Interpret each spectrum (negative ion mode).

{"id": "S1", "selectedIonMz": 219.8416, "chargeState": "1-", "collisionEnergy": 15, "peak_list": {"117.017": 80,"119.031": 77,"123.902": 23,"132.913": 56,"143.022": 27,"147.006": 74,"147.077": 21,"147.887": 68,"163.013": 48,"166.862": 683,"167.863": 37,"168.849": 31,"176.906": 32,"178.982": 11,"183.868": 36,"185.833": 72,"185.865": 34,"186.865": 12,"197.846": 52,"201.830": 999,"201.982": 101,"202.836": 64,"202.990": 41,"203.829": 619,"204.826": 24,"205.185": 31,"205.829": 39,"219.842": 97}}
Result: Likely inorganic or metal-containing ion. It comes off at 10.3 min.

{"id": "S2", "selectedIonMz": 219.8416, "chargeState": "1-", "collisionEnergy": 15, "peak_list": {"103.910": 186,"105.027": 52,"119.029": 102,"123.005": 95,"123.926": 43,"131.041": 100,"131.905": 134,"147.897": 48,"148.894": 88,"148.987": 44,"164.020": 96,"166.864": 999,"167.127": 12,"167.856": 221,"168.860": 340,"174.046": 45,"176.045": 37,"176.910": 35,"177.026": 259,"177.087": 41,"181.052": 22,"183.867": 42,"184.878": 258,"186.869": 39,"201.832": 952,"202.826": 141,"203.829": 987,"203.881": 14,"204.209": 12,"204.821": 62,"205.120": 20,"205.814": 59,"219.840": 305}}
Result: Likely inorganic or metal-containing ion. It comes off at 8.6 min.

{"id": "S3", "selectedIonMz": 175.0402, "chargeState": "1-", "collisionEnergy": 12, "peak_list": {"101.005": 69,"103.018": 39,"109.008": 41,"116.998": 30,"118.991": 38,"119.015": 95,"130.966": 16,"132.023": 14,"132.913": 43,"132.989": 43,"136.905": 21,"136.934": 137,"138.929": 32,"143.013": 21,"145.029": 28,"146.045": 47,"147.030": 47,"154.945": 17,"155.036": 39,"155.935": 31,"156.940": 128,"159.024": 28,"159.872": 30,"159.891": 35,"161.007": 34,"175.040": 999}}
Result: Neutral losses: CH2O to 145.029, CH4O to 143.013. It comes off at 10.3 min.

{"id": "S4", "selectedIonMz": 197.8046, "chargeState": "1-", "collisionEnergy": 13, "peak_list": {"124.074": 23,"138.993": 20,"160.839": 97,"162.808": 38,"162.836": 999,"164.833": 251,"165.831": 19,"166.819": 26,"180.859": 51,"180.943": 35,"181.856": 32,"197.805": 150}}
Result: Likely inorganic or metal-containing ion. It comes off at 8.5 min.

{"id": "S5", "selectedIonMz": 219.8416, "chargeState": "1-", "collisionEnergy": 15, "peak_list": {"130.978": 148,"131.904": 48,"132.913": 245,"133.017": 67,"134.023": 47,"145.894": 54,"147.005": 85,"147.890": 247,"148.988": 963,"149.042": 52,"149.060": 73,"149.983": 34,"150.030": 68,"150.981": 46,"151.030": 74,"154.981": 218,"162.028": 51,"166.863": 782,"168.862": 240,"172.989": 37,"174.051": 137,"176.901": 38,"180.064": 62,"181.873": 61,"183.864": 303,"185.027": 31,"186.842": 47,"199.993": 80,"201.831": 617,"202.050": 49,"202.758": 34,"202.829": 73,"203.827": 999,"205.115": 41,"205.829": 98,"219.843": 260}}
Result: Likely inorganic or metal-containing ion. This scan alone may not settle the call. It comes off at 9.1 min.

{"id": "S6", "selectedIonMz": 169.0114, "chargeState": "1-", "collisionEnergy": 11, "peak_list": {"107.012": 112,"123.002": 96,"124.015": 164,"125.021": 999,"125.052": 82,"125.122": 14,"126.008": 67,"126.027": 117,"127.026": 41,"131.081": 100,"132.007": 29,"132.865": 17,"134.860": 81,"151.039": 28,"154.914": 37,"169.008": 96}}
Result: Neutral losses: CO2 to 125.021. It comes off at 7.3 min.

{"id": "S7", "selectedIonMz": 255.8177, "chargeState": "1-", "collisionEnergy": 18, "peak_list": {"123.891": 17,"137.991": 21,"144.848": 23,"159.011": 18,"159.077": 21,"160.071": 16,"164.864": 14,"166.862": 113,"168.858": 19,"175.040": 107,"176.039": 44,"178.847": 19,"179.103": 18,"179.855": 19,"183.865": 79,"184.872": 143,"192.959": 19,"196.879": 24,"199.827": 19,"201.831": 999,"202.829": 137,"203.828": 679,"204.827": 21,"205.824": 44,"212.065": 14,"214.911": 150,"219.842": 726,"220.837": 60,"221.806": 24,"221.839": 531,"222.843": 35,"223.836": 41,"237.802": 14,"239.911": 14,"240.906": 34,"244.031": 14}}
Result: Likely inorganic or metal-containing ion. It comes off at 10.6 min.

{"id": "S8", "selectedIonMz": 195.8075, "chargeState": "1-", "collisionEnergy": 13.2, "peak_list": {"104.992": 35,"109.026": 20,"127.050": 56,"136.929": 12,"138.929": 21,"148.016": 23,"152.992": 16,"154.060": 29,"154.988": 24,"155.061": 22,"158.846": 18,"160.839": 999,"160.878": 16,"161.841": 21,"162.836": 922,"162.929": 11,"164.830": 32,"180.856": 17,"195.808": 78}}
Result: Likely inorganic or metal-containing ion. It comes off at 9.4 min.

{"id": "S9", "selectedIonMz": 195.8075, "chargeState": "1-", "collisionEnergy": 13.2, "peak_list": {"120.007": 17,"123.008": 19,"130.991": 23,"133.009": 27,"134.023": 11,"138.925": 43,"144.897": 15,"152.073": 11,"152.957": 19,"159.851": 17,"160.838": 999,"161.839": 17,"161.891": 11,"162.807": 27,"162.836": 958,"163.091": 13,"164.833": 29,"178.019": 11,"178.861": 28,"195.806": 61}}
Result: Likely inorganic or metal-containing ion. It comes off at 8.8 min.

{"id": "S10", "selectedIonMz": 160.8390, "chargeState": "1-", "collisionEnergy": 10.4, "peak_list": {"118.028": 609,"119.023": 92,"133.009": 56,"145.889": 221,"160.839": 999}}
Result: Likely inorganic or metal-containing ion. This scan alone may not settle the call. It comes off at 8.9 min.

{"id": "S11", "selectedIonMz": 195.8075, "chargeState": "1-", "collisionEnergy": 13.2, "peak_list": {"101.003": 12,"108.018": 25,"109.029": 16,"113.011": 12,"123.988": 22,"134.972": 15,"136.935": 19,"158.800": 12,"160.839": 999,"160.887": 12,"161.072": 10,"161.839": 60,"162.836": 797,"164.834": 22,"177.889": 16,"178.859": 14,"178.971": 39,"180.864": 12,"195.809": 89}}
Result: Likely inorganic or metal-containing ion. It comes off at 10.9 min.

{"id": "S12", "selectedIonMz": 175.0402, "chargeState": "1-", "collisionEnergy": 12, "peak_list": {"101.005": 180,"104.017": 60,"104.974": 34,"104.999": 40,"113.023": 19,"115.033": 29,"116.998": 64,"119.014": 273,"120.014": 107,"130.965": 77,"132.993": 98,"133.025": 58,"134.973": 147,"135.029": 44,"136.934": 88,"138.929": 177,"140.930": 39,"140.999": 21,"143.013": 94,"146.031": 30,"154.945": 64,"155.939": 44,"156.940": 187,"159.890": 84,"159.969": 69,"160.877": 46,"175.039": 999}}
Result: Neutral losses: CH4O to 143.013, C3H6 to 132.993. It comes off at 10.7 min.

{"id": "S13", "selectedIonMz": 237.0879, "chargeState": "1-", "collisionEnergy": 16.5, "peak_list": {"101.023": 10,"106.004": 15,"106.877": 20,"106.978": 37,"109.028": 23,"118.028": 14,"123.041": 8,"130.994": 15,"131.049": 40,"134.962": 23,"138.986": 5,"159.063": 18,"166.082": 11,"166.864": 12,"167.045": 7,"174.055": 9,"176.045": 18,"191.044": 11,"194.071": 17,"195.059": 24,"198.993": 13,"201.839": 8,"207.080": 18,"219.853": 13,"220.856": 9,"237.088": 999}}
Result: Best ion formula, uncertain: C11H13N2O4-. This scan alone may not settle the call. It comes off at 7.3 min.

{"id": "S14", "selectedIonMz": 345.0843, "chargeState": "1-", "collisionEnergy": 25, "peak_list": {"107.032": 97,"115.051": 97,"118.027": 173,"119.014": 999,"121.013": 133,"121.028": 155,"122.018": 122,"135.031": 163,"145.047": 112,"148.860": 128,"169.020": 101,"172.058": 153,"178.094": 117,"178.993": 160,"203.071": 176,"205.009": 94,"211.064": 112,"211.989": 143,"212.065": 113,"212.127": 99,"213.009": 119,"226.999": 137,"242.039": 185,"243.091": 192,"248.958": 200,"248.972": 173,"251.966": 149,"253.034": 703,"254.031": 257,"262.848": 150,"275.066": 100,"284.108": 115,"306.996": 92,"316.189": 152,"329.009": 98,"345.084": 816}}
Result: Candidate ion formulas, none certain: C12H17N4O6S- 0.13. It comes off at 8.2 min.

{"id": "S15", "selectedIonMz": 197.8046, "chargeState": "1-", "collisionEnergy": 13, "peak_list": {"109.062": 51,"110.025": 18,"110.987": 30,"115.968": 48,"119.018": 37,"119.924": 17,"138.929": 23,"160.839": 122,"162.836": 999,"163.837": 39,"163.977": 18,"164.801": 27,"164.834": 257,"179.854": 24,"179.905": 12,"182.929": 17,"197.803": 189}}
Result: Likely inorganic or metal-containing ion. It comes off at 7.6 min.

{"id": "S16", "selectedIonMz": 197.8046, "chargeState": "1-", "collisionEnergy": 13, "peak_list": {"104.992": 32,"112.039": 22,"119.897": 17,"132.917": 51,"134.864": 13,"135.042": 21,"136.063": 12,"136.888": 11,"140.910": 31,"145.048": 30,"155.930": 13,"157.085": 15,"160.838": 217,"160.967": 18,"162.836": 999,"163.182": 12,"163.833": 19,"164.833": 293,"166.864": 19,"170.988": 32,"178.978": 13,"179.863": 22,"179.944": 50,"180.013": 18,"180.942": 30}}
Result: Likely inorganic or metal-containing ion. It comes off at 9.5 min.

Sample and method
Sample origin: Homo sapiens
Acquired on: Agilent 6550 QTOF
Sample: clinical group: unexplained infertility; method: HILIC negative mode; material: follicular fluid; fertility status: UI; sample source: Follicular fluid
Title: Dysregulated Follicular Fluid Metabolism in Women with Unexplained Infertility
